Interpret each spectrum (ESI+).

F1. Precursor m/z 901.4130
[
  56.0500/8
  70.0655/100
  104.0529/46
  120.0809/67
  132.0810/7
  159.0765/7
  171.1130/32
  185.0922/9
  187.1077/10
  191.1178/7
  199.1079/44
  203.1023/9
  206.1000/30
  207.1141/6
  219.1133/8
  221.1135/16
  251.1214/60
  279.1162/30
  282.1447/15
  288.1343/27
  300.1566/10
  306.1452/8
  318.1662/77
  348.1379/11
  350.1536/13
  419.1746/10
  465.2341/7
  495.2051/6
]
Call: Best ion formula, uncertain: C42H61N8O12S+. (p = 0.69). RT = 196 s.
Candidates for C42H60N8O12S [M+H]+, with the chance of each: CSCCC(N)C(=O)NC(Cc1ccccc1)C(=O)NC(C)C(=O)NC(CO)C(=O)NC(Cc1ccccc1)C(=O)N1CCCC1C(=O)NC(C(=O)NC(C(=O)O)C(C)O)C(C)O (in silico), p=0.12; not listed, p=0.88
Annotated peaks: 56.0500 = C3H6N+; 70.0655 = C4H8N+; 104.0529 = C4H10NS+; 120.0809 = C8H10N+; 132.0810 = C9H10N+; 159.0765 = C6H11N2O3+; 171.1130 = C8H15N2O2+; 187.1077 = C8H15N2O3+; 191.1178 = C11H15N2O+; 203.1023 = C8H15N2O4+; 221.1135 = C8H17N2O5+; 282.1447 = C13H20N3O4+; 318.1662 = C13H24N3O6+

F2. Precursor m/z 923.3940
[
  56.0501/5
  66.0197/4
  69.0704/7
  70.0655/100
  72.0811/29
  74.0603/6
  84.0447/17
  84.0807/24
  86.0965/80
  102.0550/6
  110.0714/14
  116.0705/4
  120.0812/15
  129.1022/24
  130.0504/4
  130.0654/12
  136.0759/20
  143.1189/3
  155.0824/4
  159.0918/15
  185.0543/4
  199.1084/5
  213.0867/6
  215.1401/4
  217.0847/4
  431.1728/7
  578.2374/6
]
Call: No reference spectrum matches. No formula scored well. Low-mass fragments fit 159.0918 C10H11N2+, 136.0759 C8H10NO+, 130.0654 C9H8N+, 120.0812 C8H10N+, 110.0714 C5H8N3+, 102.0550 C4H8NO2+, 86.0965 C5H12N+, 84.0807 C5H10N+, 84.0447 C4H6NO+, 74.0603 C3H8NO+, 72.0811 C4H10N+, 70.0655 C4H8N+, 69.0704 C5H9+. Possible markers: 136.0759 (tyrosine immonium), 120.0812 (phenylalanine immonium), 86.0965 (leucine or isoleucine immonium). RT = 196 s

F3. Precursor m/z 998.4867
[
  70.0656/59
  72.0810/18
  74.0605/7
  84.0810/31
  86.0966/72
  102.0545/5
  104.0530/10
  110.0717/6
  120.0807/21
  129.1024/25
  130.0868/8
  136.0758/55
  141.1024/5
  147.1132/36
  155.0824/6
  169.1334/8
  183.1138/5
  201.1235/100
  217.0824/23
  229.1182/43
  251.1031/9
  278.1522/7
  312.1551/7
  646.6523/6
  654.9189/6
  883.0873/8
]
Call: Ion C44H72N9O15S+, likely [M+H]+ of C44H71N9O15S; structure open. Likely class: Polypeptides. (p = 0.83). RT = 197 s.
Candidates for C44H71N9O15S [M+H]+, with the chance of each: CSCCC(NC(=O)C(CC(C)C)NC(=O)C(Cc1ccc(O)cc1)NC(=O)C(CC(=O)O)NC(=O)C(NC(=O)C(CC(C)C)NC(=O)C(N)CC(=O)O)C(C)O)C(=O)NC(CCCCN)C(=O)O (in silico), p=0.10; not listed, p=0.90
Annotated peaks: 70.0656 = C4H8N+; 72.0810 = C4H10N+; 74.0605 = C3H8NO+; 84.0810 = C5H10N+; 86.0966 = C5H12N+; 102.0545 = C4H8NO2+; 104.0530 = C4H10NS+; 110.0717 = C5H8N3+; 120.0807 = C8H10N+; 130.0868 = C6H12NO2+; 136.0758 = C8H10NO+; 141.1024 = C7H13N2O+; 147.1132 = C6H15N2O2+; 155.0824 = C7H11N2O2+; 169.1334 = C9H17N2O+; 201.1235 = C9H17N2O3+; 229.1182 = C10H17N2O4+

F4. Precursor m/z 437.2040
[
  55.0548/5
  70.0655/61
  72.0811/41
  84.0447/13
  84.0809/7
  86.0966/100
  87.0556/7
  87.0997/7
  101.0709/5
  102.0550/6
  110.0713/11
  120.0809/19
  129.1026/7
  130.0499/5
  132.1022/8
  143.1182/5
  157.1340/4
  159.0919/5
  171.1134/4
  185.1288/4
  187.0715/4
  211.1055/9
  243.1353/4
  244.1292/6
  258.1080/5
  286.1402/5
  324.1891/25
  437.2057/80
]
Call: Ion C23H30N2NaO5+, likely [M+Na]+ of C23H30N2O5; structure open. This ion alone may not settle the call. (p = 0.86). RT = 197 s.
Annotated peaks: 55.0548 = C4H7+; 70.0655 = C4H8N+; 72.0811 = C4H10N+; 84.0447 = C4H6NO+; 84.0809 = C5H10N+; 86.0966 = C5H12N+; 87.0556 = C3H7N2O+; 101.0709 = C4H9N2O+; 102.0550 = C4H8NO2+; 120.0809 = C8H10N+; 130.0499 = C5H8NO3+; 132.1022 = C6H14NO2+; 143.1182 = C7H15N2O+; 157.1340 = C8H17N2O+; 159.0919 = C10H11N2+; 171.1134 = C8H15N2O2+; 185.1288 = C9H17N2O2+; 211.1055 = C8H16N2NaO3+; 437.2057 = precursor

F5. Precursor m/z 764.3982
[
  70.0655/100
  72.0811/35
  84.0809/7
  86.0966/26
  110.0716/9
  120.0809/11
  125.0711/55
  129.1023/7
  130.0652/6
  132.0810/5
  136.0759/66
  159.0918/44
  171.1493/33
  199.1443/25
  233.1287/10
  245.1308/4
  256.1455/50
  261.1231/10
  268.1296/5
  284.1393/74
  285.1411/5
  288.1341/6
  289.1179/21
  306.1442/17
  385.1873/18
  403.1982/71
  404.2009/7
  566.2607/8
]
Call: [M+H]+ of C39H53N7O9; probably CC(C)C(N)C(=O)NC(C(=O)NC(Cc1ccc(O)cc1)C(=O)N1CCCC1C(=O)NC(Cc1c[nH]c2ccccc12)C(=O)NC(C(=O)O)C(C)O)C(C)C or a near isomer. (p = 0.77). RT = 197 s.
Candidates for C39H53N7O9 [M+H]+, with the chance of each: CC(C)C(N)C(=O)NC(C(=O)NC(Cc1ccc(O)cc1)C(=O)N1CCCC1C(=O)NC(Cc1c[nH]c2ccccc12)C(=O)NC(C(=O)O)C(C)O)C(C)C, p=0.77; not listed, p=0.23
Annotated peaks: 70.0655 = C4H8N+; 72.0811 = C4H10N+; 84.0809 = C5H10N+; 86.0966 = C5H12N+; 110.0716 = C5H8N3+; 120.0809 = C8H10N+; 125.0711 = C6H9N2O+; 130.0652 = C9H8N+; 132.0810 = C9H10N+; 136.0759 = C8H10NO+; 159.0918 = C10H11N2+; 171.1493 = C9H19N2O+; 199.1443 = C10H19N2O2+; 233.1287 = C13H17N2O2+; 256.1455 = C15H18N3O+; 261.1231 = C14H17N2O3+; 268.1296 = C12H18N3O4+; 284.1393 = C16H18N3O2+; 288.1341 = C15H18N3O3+; 289.1179 = C15H17N2O4+; 566.2607 = C29H36N5O7+ loss of C10H18N2O2

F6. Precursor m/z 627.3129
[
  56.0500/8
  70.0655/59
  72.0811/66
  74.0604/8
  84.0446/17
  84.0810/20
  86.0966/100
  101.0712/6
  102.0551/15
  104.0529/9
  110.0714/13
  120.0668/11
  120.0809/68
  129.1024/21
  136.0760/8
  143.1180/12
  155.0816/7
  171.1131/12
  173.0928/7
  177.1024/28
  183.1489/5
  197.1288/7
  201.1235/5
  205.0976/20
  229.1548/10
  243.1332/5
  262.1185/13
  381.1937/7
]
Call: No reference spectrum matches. No formula scored well. Low-mass fragments fit 171.1131 C8H15N2O2+, 155.0816 C7H11N2O2+, 143.1180 C7H15N2O+, 136.0760 C8H10NO+, 120.0809 C8H10N+, 110.0714 C5H8N3+, 102.0551 C4H8NO2+, 101.0712 C4H9N2O+, 86.0966 C5H12N+, 84.0810 C5H10N+, 84.0446 C4H6NO+, 74.0604 C3H8NO+, 72.0811 C4H10N+, 70.0655 C4H8N+, 56.0500 C3H6N+. Possible markers: 120.0809 (phenylalanine immonium), 86.0966 (leucine or isoleucine immonium), 84.0810 (lysine or pipecolate immonium). RT = 198 s

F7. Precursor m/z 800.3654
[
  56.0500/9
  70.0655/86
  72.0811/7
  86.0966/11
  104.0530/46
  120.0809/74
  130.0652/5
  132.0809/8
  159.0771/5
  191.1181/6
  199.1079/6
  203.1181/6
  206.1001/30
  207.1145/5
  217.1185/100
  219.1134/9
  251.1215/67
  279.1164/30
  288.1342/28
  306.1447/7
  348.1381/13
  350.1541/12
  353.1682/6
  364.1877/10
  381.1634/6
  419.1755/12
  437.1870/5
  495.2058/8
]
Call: Ion C38H54N7O10S+, likely [M+H]+ of C38H53N7O10S; structure open. (p = 0.85). RT = 198 s.
Annotated peaks: 56.0500 = C3H6N+; 70.0655 = C4H8N+; 72.0811 = C4H10N+; 86.0966 = C5H12N+; 104.0530 = C4H10NS+; 120.0809 = C8H10N+; 130.0652 = C9H8N+; 132.0809 = C9H10N+; 159.0771 = C6H11N2O3+; 191.1181 = C11H15N2O+; 199.1079 = C9H15N2O3+; 203.1181 = C12H15N2O+; 217.1185 = C9H17N2O4+; 219.1134 = C12H15N2O2+; 251.1215 = C13H19N2OS+; 306.1447 = C15H20N3O4+

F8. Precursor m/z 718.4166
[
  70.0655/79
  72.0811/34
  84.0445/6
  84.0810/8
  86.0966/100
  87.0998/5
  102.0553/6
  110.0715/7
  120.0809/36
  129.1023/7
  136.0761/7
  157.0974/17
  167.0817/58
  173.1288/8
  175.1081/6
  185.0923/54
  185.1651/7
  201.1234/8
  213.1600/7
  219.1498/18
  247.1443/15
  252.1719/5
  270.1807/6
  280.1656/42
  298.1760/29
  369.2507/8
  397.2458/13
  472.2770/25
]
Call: Ion C35H56N7O9+, likely [M+H]+ of C35H55N7O9; structure open. (p = 0.74). RT = 199 s.
Annotated peaks: 70.0655 = C4H8N+; 72.0811 = C4H10N+; 84.0445 = C4H6NO+; 84.0810 = C5H10N+; 86.0966 = C5H12N+; 102.0553 = C4H8NO2+; 110.0715 = C5H8N3+; 120.0809 = C8H10N+; 136.0761 = C8H10NO+; 157.0974 = C7H13N2O2+; 167.0817 = C8H11N2O2+; 173.1288 = C8H17N2O2+; 175.1081 = C7H15N2O3+; 185.0923 = C8H13N2O3+; 185.1651 = C10H21N2O+; 201.1234 = C9H17N2O3+; 213.1600 = C11H21N2O2+; 219.1498 = C13H19N2O+; 247.1443 = C14H19N2O2+; 252.1719 = C13H22N3O2+; 270.1807 = C13H24N3O3+; 280.1656 = C14H22N3O3+; 298.1760 = C14H24N3O4+; 369.2507 = C18H33N4O4+; 397.2458 = C19H33N4O5+; 472.2770 = C21H38N5O7+

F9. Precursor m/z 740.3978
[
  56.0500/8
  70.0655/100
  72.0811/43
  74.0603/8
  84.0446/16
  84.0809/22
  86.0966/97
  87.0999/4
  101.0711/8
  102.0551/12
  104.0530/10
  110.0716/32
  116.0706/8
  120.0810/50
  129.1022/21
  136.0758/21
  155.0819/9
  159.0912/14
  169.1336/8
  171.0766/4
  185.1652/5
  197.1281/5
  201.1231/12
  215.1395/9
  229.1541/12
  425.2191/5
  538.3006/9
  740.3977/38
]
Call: Best ion formula, uncertain: C35H55N7NaO9+. This ion alone may not settle the call. (p = 0.71). RT = 199 s.
Annotated peaks: 56.0500 = C3H6N+; 70.0655 = C4H8N+; 72.0811 = C4H10N+; 74.0603 = C3H8NO+; 84.0446 = C4H6NO+; 84.0809 = C5H10N+; 86.0966 = C5H12N+; 101.0711 = C4H9N2O+; 102.0551 = C4H8NO2+; 110.0716 = C5H8N3+; 116.0706 = C5H10NO2+; 120.0810 = C8H10N+; 136.0758 = C8H10NO+; 155.0819 = C7H11N2O2+; 159.0912 = C10H11N2+; 169.1336 = C9H17N2O+; 171.0766 = C7H11N2O3+; 185.1652 = C10H21N2O+; 197.1281 = C10H17N2O2+; 201.1231 = C9H17N2O3+; 215.1395 = C10H19N2O3+; 229.1541 = C11H21N2O3+; 740.3977 = precursor

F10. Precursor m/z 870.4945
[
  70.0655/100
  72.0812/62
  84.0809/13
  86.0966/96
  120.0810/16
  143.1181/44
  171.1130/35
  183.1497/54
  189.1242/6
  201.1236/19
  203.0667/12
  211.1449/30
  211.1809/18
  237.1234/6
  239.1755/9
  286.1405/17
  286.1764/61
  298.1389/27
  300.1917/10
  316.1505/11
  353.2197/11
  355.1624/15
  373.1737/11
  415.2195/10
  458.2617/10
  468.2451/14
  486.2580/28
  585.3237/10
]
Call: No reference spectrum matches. No formula scored well. Low-mass fragments fit 171.1130 C8H15N2O2+, 143.1181 C7H15N2O+, 120.0810 C8H10N+, 86.0966 C5H12N+, 84.0809 C5H10N+, 72.0812 C4H10N+, 70.0655 C4H8N+. Possible markers: 120.0810 (phenylalanine immonium), 86.0966 (leucine or isoleucine immonium), 70.0655 (proline immonium). RT = 199 s

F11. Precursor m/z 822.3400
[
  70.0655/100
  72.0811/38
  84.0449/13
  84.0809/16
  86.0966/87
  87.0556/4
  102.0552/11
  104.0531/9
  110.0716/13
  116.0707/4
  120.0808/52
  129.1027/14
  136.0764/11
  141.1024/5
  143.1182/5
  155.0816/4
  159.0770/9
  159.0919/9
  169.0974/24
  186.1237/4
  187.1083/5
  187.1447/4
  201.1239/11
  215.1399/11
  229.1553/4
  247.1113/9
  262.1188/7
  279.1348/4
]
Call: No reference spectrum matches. No formula scored well. Low-mass fragments fit 169.0974 C8H13N2O2+, 159.0919 C10H11N2+, 159.0770 C6H11N2O3+, 143.1182 C7H15N2O+, 136.0764 C8H10NO+, 120.0808 C8H10N+, 110.0716 C5H8N3+, 102.0552 C4H8NO2+, 86.0966 C5H12N+, 84.0809 C5H10N+, 84.0449 C4H6NO+, 72.0811 C4H10N+, 70.0655 C4H8N+. Possible markers: 120.0808 (phenylalanine immonium), 86.0966 (leucine or isoleucine immonium), 84.0809 (lysine or pipecolate immonium). RT = 200 s

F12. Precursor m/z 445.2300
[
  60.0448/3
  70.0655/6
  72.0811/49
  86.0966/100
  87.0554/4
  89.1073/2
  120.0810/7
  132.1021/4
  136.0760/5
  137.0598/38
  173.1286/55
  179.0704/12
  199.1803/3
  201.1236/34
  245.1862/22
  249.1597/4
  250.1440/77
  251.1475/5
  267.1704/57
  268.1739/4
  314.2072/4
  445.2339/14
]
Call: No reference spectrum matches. Tentative formulas, best first: C19H33N4O8+, score 0.12. Low-mass fragments fit 173.1286 C8H17N2O2+, 120.0810 C8H10N+, 86.0966 C5H12N+, 72.0811 C4H10N+, 70.0655 C4H8N+. Possible markers: 86.0966 (leucine or isoleucine immonium). RT = 200 s

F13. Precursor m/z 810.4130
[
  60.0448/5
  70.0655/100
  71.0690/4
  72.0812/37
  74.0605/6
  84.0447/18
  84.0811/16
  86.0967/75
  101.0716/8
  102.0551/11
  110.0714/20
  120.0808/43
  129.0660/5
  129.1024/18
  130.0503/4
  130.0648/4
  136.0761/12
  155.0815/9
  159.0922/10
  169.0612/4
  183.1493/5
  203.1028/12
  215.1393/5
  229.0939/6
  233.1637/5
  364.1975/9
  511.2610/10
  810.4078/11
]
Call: Ion C37H57N9NaO10+, likely [M+Na]+ of C37H57N9O10; structure open. This ion alone may not settle the call. (p = 0.71). RT = 200 s.
Annotated peaks: 60.0448 = C2H6NO+; 70.0655 = C4H8N+; 72.0812 = C4H10N+; 74.0605 = C3H8NO+; 84.0447 = C4H6NO+; 84.0811 = C5H10N+; 86.0967 = C5H12N+; 101.0716 = C4H9N2O+; 102.0551 = C4H8NO2+; 110.0714 = C5H8N3+; 120.0808 = C8H10N+; 129.0660 = C5H9N2O2+; 130.0503 = C5H8NO3+; 136.0761 = C8H10NO+; 155.0815 = C7H11N2O2+; 159.0922 = C10H11N2+; 169.0612 = C7H9N2O3+; 183.1493 = C10H19N2O+; 215.1393 = C10H19N2O3+; 810.4078 = precursor

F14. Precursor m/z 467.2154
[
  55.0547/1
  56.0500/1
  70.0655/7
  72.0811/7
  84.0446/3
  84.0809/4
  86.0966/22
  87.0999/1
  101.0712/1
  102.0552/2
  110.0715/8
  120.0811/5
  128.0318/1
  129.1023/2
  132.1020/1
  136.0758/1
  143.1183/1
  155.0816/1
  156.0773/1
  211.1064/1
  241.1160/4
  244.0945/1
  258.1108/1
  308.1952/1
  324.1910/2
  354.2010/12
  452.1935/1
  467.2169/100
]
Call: [M+Na]+ of C24H32N2O6; best candidate, uncertain: JBIR-94, COc1cc(CCC(=O)NCCCCNC(=O)CCc2ccc(O)c(OC)c2)ccc1O. This ion alone may not settle the call. (p = 0.55). RT = 200 s.
Annotated peaks: 55.0547 = C4H7+; 70.0655 = C4H8N+; 72.0811 = C4H10N+; 84.0446 = C4H6NO+; 84.0809 = C5H10N+; 86.0966 = C5H12N+; 102.0552 = C4H8NO2+; 120.0811 = C8H10N+; 132.1020 = C6H14NO2+; 136.0758 = C8H10NO+; 143.1183 = C7H15N2O+; 155.0816 = C7H11N2O2+; 211.1064 = C8H16N2NaO3+; 241.1160 = C9H18N2NaO4+; 244.0945 = C12H15NNaO3+; 258.1108 = C13H17NNaO3+; 467.2169 = precursor

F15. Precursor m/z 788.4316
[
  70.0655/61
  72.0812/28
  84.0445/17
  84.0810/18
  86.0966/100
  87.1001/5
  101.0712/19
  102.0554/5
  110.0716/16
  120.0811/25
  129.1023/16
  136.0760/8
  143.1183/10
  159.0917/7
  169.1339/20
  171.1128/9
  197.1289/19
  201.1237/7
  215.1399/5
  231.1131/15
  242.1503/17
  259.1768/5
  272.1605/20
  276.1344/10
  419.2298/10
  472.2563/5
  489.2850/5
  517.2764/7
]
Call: Ion C37H58N9O10+, likely [M+H]+ of C37H57N9O10; structure open. A better scan would help confirm this. (p = 0.72). RT = 200 s.
Annotated peaks: 70.0655 = C4H8N+; 72.0812 = C4H10N+; 84.0445 = C4H6NO+; 84.0810 = C5H10N+; 86.0966 = C5H12N+; 101.0712 = C4H9N2O+; 102.0554 = C4H8NO2+; 110.0716 = C5H8N3+; 120.0811 = C8H10N+; 136.0760 = C8H10NO+; 143.1183 = C7H15N2O+; 159.0917 = C10H11N2+; 169.1339 = C9H17N2O+; 171.1128 = C8H15N2O2+; 197.1289 = C10H17N2O2+; 201.1237 = C9H17N2O3+; 215.1399 = C10H19N2O3+; 231.1131 = C13H15N2O2+; 242.1503 = C11H20N3O3+; 259.1768 = C11H23N4O3+; 272.1605 = C12H22N3O4+; 276.1344 = C14H18N3O3+

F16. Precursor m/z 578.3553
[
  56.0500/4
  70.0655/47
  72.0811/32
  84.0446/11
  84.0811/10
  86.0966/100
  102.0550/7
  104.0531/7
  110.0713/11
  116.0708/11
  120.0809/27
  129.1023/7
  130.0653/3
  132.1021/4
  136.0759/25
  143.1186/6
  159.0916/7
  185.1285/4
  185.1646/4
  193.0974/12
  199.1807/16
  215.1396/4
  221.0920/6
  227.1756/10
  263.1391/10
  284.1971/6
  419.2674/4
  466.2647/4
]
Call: Best ion formula, uncertain: C27H49N5NaO7+. This ion alone may not settle the call. (p = 0.72). RT = 201 s.
Annotated peaks: 56.0500 = C3H6N+; 70.0655 = C4H8N+; 72.0811 = C4H10N+; 84.0446 = C4H6NO+; 84.0811 = C5H10N+; 86.0966 = C5H12N+; 102.0550 = C4H8NO2+; 110.0713 = C5H8N3+; 116.0708 = C5H10NO2+; 120.0809 = C8H10N+; 132.1021 = C6H14NO2+; 136.0759 = C8H10NO+; 143.1186 = C7H15N2O+; 159.0916 = C10H11N2+; 185.1285 = C9H17N2O2+; 185.1646 = C10H21N2O+; 193.0974 = C10H13N2O2+; 199.1807 = C11H23N2O+; 215.1396 = C10H19N2O3+; 221.0920 = C11H13N2O3+; 227.1756 = C12H23N2O2+; 263.1391 = C14H19N2O3+; 284.1971 = C14H26N3O3+

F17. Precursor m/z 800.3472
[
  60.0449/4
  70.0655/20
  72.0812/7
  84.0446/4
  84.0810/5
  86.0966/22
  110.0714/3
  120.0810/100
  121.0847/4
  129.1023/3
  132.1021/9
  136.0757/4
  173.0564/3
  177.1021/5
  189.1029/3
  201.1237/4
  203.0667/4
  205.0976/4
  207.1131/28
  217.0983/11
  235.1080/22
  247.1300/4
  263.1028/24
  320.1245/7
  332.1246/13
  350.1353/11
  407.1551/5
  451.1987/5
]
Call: Ion C37H50N7O13+, likely [M+H]+ of C37H49N7O13; structure open. (p = 0.78). RT = 203 s.
Annotated peaks: 70.0655 = C4H8N+; 72.0812 = C4H10N+; 84.0810 = C5H10N+; 86.0966 = C5H12N+; 120.0810 = C8H10N+; 132.1021 = C6H14NO2+; 177.1021 = C10H13N2O+; 203.0667 = C7H11N2O5+; 205.0976 = C11H13N2O2+; 207.1131 = C11H15N2O2+; 217.0983 = C12H13N2O2+; 235.1080 = C12H15N2O3+; 263.1028 = C13H15N2O4+

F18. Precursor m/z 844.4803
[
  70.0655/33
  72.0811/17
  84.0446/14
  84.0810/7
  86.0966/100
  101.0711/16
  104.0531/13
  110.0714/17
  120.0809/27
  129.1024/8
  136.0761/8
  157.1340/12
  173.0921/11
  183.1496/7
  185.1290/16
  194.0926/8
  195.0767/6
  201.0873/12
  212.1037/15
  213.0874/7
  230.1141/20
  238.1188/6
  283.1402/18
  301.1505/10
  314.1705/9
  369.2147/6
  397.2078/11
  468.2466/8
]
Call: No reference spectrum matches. No formula scored well. Low-mass fragments fit 173.0921 C7H13N2O3+, 157.1340 C8H17N2O+, 136.0761 C8H10NO+, 120.0809 C8H10N+, 110.0714 C5H8N3+, 101.0711 C4H9N2O+, 86.0966 C5H12N+, 84.0810 C5H10N+, 84.0446 C4H6NO+, 72.0811 C4H10N+, 70.0655 C4H8N+. Possible markers: 120.0809 (phenylalanine immonium), 110.0714 (histidine immonium), 86.0966 (leucine or isoleucine immonium). RT = 203 s

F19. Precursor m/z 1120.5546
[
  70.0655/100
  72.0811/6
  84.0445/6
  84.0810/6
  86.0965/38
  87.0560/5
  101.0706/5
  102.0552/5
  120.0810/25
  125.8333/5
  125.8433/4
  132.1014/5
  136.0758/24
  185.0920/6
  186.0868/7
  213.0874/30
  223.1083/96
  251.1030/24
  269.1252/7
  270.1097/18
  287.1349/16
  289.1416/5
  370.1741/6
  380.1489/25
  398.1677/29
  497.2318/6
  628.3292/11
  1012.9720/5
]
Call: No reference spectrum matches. No formula scored well. Low-mass fragments fit 136.0758 C8H10NO+, 120.0810 C8H10N+, 102.0552 C4H8NO2+, 101.0706 C4H9N2O+, 86.0965 C5H12N+, 84.0810 C5H10N+, 84.0445 C4H6NO+, 72.0811 C4H10N+, 70.0655 C4H8N+. Possible markers: 136.0758 (tyrosine immonium), 120.0810 (phenylalanine immonium), 86.0965 (leucine or isoleucine immonium). RT = 204 s

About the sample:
Organism: Mus musculus
MS platform: Q Exactive
Study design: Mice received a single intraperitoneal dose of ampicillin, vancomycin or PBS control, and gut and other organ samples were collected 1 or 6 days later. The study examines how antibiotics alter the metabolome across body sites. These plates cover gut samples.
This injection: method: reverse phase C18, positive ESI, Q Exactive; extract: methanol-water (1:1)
Dataset: ABX 3D Mouse Plates 1-16
Accession: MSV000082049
